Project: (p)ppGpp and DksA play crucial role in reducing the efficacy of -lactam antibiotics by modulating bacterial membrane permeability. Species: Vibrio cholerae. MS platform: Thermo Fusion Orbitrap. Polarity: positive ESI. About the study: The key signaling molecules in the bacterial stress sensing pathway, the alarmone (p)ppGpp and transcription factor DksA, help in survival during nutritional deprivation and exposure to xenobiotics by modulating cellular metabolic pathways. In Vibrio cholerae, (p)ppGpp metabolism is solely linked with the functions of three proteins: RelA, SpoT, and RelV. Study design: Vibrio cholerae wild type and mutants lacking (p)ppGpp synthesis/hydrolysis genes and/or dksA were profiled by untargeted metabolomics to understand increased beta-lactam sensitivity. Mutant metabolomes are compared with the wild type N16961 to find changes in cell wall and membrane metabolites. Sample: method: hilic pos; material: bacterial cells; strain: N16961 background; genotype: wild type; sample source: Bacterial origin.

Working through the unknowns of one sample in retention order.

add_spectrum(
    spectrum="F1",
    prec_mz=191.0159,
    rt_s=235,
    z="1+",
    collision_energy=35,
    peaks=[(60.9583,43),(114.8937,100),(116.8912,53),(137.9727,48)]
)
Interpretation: Reads as inorganic or metal-containing ion. Confidence 0.65.

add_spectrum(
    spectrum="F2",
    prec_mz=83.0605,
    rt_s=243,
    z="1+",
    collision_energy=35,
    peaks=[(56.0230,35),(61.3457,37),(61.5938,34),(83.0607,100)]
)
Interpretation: Tentative composition C4H7N2+. Possibly formed in the source. Much of the strong signal is not assigned to this ion.

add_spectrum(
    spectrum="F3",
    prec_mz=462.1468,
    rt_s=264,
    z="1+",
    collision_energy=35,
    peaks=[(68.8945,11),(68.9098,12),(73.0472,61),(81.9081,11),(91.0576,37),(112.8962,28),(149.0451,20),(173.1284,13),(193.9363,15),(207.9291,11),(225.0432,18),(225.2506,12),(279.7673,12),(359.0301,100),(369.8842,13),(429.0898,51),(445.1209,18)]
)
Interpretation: Reads as siloxane background ion. Confidence 0.95.

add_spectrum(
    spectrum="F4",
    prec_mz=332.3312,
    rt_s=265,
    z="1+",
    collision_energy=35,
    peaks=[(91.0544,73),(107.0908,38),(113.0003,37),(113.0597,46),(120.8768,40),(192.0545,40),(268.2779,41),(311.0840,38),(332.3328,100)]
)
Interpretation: Tentative composition C23H42N+. Much of the strong signal is not assigned to this ion. The spectrum may be mixed.

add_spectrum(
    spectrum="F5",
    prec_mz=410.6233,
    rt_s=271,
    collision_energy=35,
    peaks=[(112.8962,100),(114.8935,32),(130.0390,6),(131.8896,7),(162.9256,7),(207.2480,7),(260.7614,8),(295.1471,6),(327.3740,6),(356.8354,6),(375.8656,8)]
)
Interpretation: Reads as inorganic or metal-containing ion. A better scan would help confirm this. Confidence 0.78.

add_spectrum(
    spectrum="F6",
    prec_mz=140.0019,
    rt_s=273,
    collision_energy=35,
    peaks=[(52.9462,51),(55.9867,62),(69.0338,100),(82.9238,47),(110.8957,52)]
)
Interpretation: Reads as inorganic or metal-containing ion. Confidence 0.65.

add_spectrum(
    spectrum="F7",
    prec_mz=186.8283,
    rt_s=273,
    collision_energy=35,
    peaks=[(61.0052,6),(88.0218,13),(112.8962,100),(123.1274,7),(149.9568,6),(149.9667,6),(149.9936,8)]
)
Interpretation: Reads as inorganic or metal-containing ion. A better scan would help confirm this. Confidence 0.78.

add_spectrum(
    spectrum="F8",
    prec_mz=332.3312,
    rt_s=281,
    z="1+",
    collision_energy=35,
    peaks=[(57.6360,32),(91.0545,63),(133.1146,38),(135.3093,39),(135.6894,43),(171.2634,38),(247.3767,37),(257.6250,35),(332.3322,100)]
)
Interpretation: Ion formula C23H42N+; adduct and structure open. A better scan would help confirm this. Much of the strong signal is not assigned to this ion.
